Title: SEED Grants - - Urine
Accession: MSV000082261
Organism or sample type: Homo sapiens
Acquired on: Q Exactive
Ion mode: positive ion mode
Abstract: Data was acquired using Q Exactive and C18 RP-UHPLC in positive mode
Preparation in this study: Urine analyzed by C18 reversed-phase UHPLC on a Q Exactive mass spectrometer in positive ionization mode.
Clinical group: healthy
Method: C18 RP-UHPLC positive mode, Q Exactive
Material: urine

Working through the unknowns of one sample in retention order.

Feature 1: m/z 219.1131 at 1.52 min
# dominant (over 70%)
84.0445 [C4H6NO+]; 136.0757 [C8H10NO+]
# major (30 to 70%)
91.0542 [C7H7+]
# minor (10 to 30%)
61.0401; 102.0548 [C4H8NO2+]
# trace (up to 10%)
55.0548 [C4H7+]; 83.0604 [C4H7N2+]; 101.0708 [C4H9N2O+]; 145.0841; 177.9671
Interpretation: Ion C12H15N2O2+, likely [M+H]+ of C12H14N2O2; structure open.

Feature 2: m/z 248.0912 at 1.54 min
# dominant (over 70%)
130.0498 [C5H8NO3+]
# major (30 to 70%)
84.0444 [C4H6NO+]
# minor (10 to 30%)
91.0542 [C7H7+]; 102.0549 [C4H8NO2+]; 136.0756 [C8H10NO+]
# trace (up to 10%)
137.0792
Interpretation: [M+H-H2O]+ of C13H15NO5; a weak lead is N-Phenylacetylglutamic acid, O=C(O)CCC(NC(=O)Cc1ccccc1)C(=O)O or something close to it. Class: Carboxylic acids and derivatives.
Ranked candidates for C13H15NO5 [M+H-H2O]+: N-Phenylacetylglutamic acid, O=C(O)CCC(NC(=O)Cc1ccccc1)C(=O)O (45%); none of these (55%)

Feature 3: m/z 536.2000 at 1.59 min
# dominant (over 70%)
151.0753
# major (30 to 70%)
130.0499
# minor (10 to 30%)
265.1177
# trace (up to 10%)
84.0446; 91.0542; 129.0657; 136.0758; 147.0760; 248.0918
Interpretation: Low-mass fragments fit 147.0760 C5H11N2O3+, 136.0758 C8H10NO+, 130.0499 C5H8NO3+, 129.0657 C5H9N2O2+, 84.0446 C4H6NO+. Candidate ion formulas, none certain: C26H31N3NaO8+, score 0.08. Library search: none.

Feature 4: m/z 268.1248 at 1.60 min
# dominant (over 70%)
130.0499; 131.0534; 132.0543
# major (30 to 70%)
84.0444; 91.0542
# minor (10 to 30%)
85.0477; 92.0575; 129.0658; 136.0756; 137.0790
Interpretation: Low-mass fragments fit 130.0499 C5H8NO3+, 129.0658 C5H9N2O2+, 84.0444 C4H6NO+. No formula scored well. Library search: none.

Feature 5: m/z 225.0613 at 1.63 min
# dominant (over 70%)
113.0596 [C6H9O2+]
# major (30 to 70%)
61.0110 [C2H5S+]; 71.0494 [C4H7O+]; 115.0575 [C6H11S+]
# minor (10 to 30%)
67.0545 [C5H7+]; 95.0491 [C6H7O+]; 143.0524 [C7H11OS+]; 161.0630 [C7H13O2S+]; 177.0582 [C7H13O3S+]; 207.0505 [C8H15O2S2+]
Interpretation: Ion C8H17O3S2+, likely [M+H]+ of C8H16O3S2; structure open.

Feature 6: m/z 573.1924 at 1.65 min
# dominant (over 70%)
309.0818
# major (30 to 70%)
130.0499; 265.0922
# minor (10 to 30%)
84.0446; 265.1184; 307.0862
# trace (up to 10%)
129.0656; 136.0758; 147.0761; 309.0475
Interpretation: Candidate ion formulas, none certain: C24H33N2O14+, score 0.75. If C24H33N2O14+: fragments: 309.0818 C11H17O10+, 265.1184 C13H17N2O4+, 265.0922 C10H17O8+, 147.0761 C5H11N2O3+, 136.0758 C8H10NO+, 130.0499 C5H8NO3+, 129.0656 C5H9N2O2+, 84.0446 C4H6NO+. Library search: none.

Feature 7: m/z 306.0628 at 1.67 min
# dominant (over 70%)
131.0491 [C9H7O+]
# major (30 to 70%)
149.0597 [C9H9O2+]; 229.0165 [C9H9O5S+]; 289.0371 [C11H13O7S+]
# minor (10 to 30%)
117.0699 [C9H9+]; 163.0753 [C10H11O2+]; 209.0806 [C11H13O4+]
# trace (up to 10%)
191.0705; 199.0276 [C5H11O6S+]; 243.0316 [C10H11O5S+]
Interpretation: Ion formula probably C11H16NO7S+.
Ranked candidates for C11H12O7S [M+NH4]+: O=C1CCC(Cc2ccc(O)c(OS(=O)(=O)O)c2)O1 (16%); O=C1CCC(Cc2ccc(OS(=O)(=O)O)c(O)c2)O1 (4%); none of these (80%)

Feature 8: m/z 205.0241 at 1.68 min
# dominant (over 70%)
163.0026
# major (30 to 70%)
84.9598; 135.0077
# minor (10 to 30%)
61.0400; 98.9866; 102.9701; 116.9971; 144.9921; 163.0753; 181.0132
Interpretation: Probably not a sample metabolite as such: calcium adduct ion, CaC3H9N4O4+.

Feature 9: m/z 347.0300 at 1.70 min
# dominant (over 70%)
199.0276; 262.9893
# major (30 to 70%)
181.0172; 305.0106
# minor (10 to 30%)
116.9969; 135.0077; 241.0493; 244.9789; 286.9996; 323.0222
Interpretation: No formula scored well. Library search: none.

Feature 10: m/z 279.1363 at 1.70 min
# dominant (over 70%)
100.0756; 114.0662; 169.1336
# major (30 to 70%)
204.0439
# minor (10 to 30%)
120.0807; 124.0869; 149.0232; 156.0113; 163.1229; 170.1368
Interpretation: Low-mass fragments fit 169.1336 C9H17N2O+, 163.1229 C10H15N2+, 124.0869 C6H10N3+, 120.0807 C8H10N+, 100.0756 C5H10NO+. No formula scored well. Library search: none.

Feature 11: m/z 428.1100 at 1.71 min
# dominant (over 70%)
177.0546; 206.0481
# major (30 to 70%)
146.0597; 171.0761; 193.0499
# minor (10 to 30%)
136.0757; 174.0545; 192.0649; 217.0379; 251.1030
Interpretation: Low-mass fragments fit 171.0761 C7H11N2O3+, 136.0757 C8H10NO+. No formula scored well. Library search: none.

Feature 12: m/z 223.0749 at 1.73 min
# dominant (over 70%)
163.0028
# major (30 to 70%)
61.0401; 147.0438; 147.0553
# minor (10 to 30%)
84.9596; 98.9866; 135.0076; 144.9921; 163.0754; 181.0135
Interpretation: Ion formula probably C7H15N2O4S+. A better scan would help confirm this. Some main peaks are unassigned, so the spectrum may be mixed.

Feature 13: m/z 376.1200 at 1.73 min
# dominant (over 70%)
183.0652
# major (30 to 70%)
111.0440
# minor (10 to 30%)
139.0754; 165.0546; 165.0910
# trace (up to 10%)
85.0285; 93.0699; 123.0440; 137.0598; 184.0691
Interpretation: Low-mass fragments fit 123.0440 C7H7O2+, 111.0440 C6H7O2+, 93.0699 C7H9+. Candidate ion formulas, none certain: C19H22NO5S+, score 0.15. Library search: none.

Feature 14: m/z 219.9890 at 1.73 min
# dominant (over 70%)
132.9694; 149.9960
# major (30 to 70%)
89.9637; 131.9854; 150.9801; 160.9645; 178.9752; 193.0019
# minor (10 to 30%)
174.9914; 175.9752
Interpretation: Probably not a sample metabolite as such: iron adduct ion, FeC3H8N4O4+.

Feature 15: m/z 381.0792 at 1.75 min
# dominant (over 70%)
199.0211 [C6H8NaO6+]; 204.0630
# major (30 to 70%)
107.0855 [C8H11+]; 123.1168 [C9H15+]; 151.1117 [C10H15O+]; 169.1225; 205.0834 [C10H14NaO3+]
# minor (10 to 30%)
181.0106 [C6H6NaO5+]; 205.0468 [C9H10NaO4+]; 259.0747
Interpretation: Ion formula probably C15H18NaO10+.

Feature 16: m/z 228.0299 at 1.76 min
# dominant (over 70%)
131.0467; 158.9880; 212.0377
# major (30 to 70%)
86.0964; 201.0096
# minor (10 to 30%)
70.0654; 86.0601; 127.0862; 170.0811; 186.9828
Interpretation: Ion formula probably C7H11NNaO4S+. This ion alone may not settle the call. Some main peaks are unassigned, so the spectrum may be mixed.

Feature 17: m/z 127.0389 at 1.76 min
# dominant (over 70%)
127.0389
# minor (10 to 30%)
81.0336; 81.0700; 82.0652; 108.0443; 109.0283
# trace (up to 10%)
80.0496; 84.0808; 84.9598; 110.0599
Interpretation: Neutral losses: H2O to 109.0283, CH2O2 to 81.0336. Low-mass fragments fit 109.0283 C6H5O2+, 81.0336 C5H5O+. No formula scored well. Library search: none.

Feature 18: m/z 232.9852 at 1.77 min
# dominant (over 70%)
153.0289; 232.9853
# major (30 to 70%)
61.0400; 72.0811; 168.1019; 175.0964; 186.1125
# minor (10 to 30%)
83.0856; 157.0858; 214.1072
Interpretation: Neutral losses: SO3 to 153.0289. Low-mass fragments fit 153.0289 C6H5N2O3+. No formula scored well. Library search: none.

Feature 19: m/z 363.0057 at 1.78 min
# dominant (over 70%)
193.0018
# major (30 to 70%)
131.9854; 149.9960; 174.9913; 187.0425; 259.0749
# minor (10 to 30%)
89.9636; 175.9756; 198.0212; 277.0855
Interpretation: No formula scored well. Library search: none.

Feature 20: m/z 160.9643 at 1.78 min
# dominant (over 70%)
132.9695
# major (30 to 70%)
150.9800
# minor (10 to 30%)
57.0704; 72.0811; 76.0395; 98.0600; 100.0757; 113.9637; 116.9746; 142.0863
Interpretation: Neutral losses: CO to 132.9695, CO2 to 116.9746. No formula scored well. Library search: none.

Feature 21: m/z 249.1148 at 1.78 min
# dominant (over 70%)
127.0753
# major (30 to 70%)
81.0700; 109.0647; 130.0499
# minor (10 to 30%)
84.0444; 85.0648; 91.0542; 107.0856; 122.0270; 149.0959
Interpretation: Low-mass fragments fit 127.0753 C7H11O2+, 107.0856 C8H11+, 91.0542 C7H7+, 85.0648 C5H9O+, 81.0700 C6H9+. No formula scored well. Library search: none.

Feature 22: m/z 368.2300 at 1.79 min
# dominant (over 70%)
110.0712 [C5H8N3+]; 237.1348 [C11H17N4O2+]
# major (30 to 70%)
166.0612 [C7H8N3O2+]; 193.0494 [C10H9O4+]; 269.1602 [C12H21N4O3+]
# minor (10 to 30%)
199.0279; 209.1394 [C10H17N4O+]; 220.1080 [C11H14N3O2+]; 262.9893; 305.0114
Interpretation: [M+H]+ of C17H29N5O4; a weak lead is CC(C)CC(NC(=O)C(Cc1cnc[nH]1)NC(=O)C(N)C(C)C)C(=O)O or something close to it. Class: Polypeptides.

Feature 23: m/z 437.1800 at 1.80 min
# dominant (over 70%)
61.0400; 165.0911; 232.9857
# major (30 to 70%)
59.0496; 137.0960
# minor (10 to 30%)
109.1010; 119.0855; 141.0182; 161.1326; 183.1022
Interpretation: Low-mass fragments fit 161.1326 C12H17+, 137.0960 C9H13O+, 119.0855 C9H11+, 109.1010 C8H13+, 59.0496 C3H7O+. No formula scored well. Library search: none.

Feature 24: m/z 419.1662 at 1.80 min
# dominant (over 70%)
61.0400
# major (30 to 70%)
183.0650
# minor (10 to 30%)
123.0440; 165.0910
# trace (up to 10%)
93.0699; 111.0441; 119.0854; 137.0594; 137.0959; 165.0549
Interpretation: Candidate ion formulas, none certain: C17H27N2O10+, score 0.57; C18H31N2O5S2+, score 0.13. Top candidate: [M+H]+ of C17H26N2O10. If C17H27N2O10+: fragments: 183.0650 C9H11O4+, 165.0910 C10H13O2+, 165.0549 C9H9O3+, 137.0959 C9H13O+, 137.0594 C8H9O2+, 123.0440 C7H7O2+, 119.0854 C9H11+, 111.0441 C6H7O2+, 93.0699 C7H9+. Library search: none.

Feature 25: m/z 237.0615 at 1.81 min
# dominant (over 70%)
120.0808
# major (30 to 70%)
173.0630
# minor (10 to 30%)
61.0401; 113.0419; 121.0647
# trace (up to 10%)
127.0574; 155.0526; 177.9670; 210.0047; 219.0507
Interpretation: Low-mass fragments fit 121.0647 C8H9O+. No formula scored well. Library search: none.

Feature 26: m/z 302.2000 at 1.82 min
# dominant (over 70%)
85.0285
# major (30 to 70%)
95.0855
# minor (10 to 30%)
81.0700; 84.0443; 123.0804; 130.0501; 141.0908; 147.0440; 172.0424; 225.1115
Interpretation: Low-mass fragments fit 123.0804 C8H11O+, 95.0855 C7H11+, 85.0285 C4H5O2+, 84.0443 C4H6NO+, 81.0700 C6H9+. No formula scored well. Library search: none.

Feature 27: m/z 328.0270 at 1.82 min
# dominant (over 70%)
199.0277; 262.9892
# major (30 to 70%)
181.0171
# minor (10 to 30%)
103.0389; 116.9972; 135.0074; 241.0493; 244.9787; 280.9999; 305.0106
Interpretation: Likely metal adduct ion.

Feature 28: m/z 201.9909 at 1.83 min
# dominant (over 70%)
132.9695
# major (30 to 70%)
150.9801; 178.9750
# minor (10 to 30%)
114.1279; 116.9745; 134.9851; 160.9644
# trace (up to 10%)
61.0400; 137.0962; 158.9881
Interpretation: Likely inorganic or metal-containing ion.

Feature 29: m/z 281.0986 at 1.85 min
# dominant (over 70%)
136.0618 [C5H6N5+]
# major (30 to 70%)
162.0410 [C6H4N5O+]
# minor (10 to 30%)
281.0990 [precursor]
# trace (up to 10%)
120.0656 [C4H10NO3+]
Interpretation: Tentatively 3-hydroxy-2-(7H-purin-6-ylcarbamoylamino)butanoic acid, CC(O)C(NC(=O)Nc1ncnc2nc[nH]c12)C(=O)O (C10H12N6O4, [M+H]+).
Ranked candidates for C10H12N6O4 [M+H]+: 3-hydroxy-2-(7H-purin-6-ylcarbamoylamino)butanoic acid, CC(O)C(NC(=O)Nc1ncnc2nc[nH]c12)C(=O)O (66%); none of these (34%)

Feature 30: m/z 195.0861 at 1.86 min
# dominant (over 70%)
91.0542
# major (30 to 70%)
76.0395 [C2H6NO2+]
# minor (10 to 30%)
69.0702 [C5H9+]; 92.0575; 120.0443 [C7H6NO+]; 195.0877 [precursor]
# trace (up to 10%)
115.0753; 119.0491; 138.0662 [C6H8N3O+]; 177.0746
Interpretation: Ion C8H11N4O2+, likely [M+H]+ of C8H10N4O2; structure open.

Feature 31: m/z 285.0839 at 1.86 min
# dominant (over 70%)
220.0969 [C12H14NO3+]; 285.0836 [precursor]
# major (30 to 70%)
174.0913 [C11H12NO+]
# minor (10 to 30%)
56.0499 [C3H6N+]; 74.0238 [C2H4NO2+]; 91.0541 [C7H7+]; 134.0966 [C9H12N+]; 166.0531 [C11H6N2+•]; 170.1287; 221.0999
Interpretation: Ion C13H14N2NaO4+, likely [M+Na]+ of C13H14N2O4; structure open. This ion alone may not settle the call.

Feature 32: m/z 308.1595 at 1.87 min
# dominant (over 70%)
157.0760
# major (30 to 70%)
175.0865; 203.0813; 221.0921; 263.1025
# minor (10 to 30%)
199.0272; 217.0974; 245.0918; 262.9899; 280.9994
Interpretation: Neutral losses: C2H7N to 263.1025, C3H9NO2 to 217.0974. Low-mass fragments fit 157.0760 C10H9N2+. Candidate ion formulas, none certain: C15H22N3O4+, score 0.11. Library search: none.

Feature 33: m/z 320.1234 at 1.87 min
# dominant (over 70%)
120.0807 [C8H10N+]
# major (30 to 70%)
188.0705 [C11H10NO2+]
# minor (10 to 30%)
70.0290 [C3H4NO+]; 86.0965 [C5H12N+]; 146.0599 [C9H8NO+]; 155.0453 [C6H7N2O3+]; 159.0916 [C10H11N2+]; 166.0863 [C9H12NO2+]; 267.1223 [C12H17N3O4+•]; 274.1184 [C14H16N3O3+]
Interpretation: [M+H]+ of C15H17N3O5; a weak lead is aspartyltryptophan, NC(CC(=O)O)C(=O)NC(Cc1c[nH]c2ccccc12)C(=O)O or something close to it. Class: Carboxylic acids and derivatives.
Ranked candidates for C15H17N3O5 [M+H]+: aspartyltryptophan, NC(CC(=O)O)C(=O)NC(Cc1c[nH]c2ccccc12)C(=O)O (20%); none of these (80%)

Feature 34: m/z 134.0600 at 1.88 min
# dominant (over 70%)
134.0601 [precursor]
# minor (10 to 30%)
69.0338 [C4H5O+]; 106.0651 [C7H8N+]; 107.0855
# trace (up to 10%)
79.0544 [C6H7+]; 87.0999; 93.0699; 97.0284; 105.0335 [C7H5O+]; 105.0700
Interpretation: Ion C8H8NO+, likely [M+H]+ of C8H7NO; structure open.
Ranked candidates for C8H7NO [M+H]+: 2-Oxindole, O=C1Cc2ccccc2N1 (22%); 3-hydroxyindole, Oc1c[nH]c2ccccc12 (13%); Mandelonitrile, N#CC(O)c1ccccc1 (7%); 5-hydroxyindole, Oc1ccc2[nH]ccc2c1 (3%); none of these (55%)
